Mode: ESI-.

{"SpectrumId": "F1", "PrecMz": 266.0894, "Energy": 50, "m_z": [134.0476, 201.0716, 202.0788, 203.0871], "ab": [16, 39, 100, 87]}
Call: Tentative composition C10H12N5O4-. Much of the strong signal is not assigned to this ion. Retention time: 7.2 min.

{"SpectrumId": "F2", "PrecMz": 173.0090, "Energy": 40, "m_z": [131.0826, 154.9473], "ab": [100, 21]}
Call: Tentative composition C6H5O6-. Much of the strong signal is not assigned to this ion. The spectrum may be mixed. Retention time: 7.2 min.

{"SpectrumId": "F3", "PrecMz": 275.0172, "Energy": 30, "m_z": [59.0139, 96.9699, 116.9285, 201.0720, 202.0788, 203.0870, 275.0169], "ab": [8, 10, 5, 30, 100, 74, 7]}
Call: Ion formula C6H12O10P-; adduct and structure open. Much of the strong signal is not assigned to this ion. Retention time: 7.2 min.

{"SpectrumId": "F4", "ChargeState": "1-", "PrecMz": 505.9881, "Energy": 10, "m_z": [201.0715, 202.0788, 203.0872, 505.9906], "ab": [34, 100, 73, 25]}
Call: Probably not a sample metabolite as such: copper adduct ion, CuC13H18N3O12Cl-. (p = 0.57). Retention time: 7.2 min.

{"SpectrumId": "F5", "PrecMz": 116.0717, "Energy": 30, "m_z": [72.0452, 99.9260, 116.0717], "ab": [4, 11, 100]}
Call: Tentative composition C5H10NO2-. Retention time: 7.2 min.

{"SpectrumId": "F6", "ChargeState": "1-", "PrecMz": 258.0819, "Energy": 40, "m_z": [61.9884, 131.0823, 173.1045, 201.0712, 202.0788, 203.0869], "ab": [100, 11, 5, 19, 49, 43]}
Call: Formula: undetermined. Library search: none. Retention time: 7.2 min.

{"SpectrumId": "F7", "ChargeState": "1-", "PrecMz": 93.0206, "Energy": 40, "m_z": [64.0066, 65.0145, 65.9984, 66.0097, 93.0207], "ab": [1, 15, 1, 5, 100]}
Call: C3HN4-; most likely C3H2N4 as [M-H]-. No structure assigned. Retention time: 7.2 min.

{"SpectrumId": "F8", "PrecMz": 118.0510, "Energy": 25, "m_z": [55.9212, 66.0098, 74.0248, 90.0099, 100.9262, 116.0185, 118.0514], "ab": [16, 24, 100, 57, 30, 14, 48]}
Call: Tentatively threonine, CC(O)C(N)C(=O)O (C4H9NO3, [M-H]-). The spectrum may be mixed. Retention time: 7.2 min.

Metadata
Instrument: Thermo Orbitrap Exploris 120
Run type: pooled QC
Sample metadata: material: Tumor cells; chromatography: HILIC; Atlantis Premier BEH Z-HILIC Column (2.1 × 100 mm, 1.7 μm)
Data set: Metabolic Flux Analysis of Glycolysis and the Pentose Phosphate Pathway Using U-¹³C-Glucose Stable Isotope Tracing in Wild-type and sgTIGAR HT-29 Cl.16E Cells
